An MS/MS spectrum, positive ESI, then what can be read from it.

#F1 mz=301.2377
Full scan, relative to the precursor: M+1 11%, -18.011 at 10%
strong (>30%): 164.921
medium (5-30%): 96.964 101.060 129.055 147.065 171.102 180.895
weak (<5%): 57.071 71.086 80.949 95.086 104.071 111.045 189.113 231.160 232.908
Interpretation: Ion formula probably C17H33O4+. This spectrum alone may not be enough to confirm it. Much of the strong signal is not assigned to this ion. RT 5.7 min. Energy setting: 27.5.

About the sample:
Source: Homo sapiens
Instrument: Thermo Q Exactive Orbitrap
Study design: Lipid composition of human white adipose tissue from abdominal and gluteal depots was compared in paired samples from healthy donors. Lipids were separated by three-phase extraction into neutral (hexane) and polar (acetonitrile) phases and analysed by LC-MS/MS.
Clinical group: healthy
Extract: hexane phase (neutral lipids)
Material: adipose tissue
Sample metadata: sample source: Gluteal WAT; extraction phase: HEX
Study: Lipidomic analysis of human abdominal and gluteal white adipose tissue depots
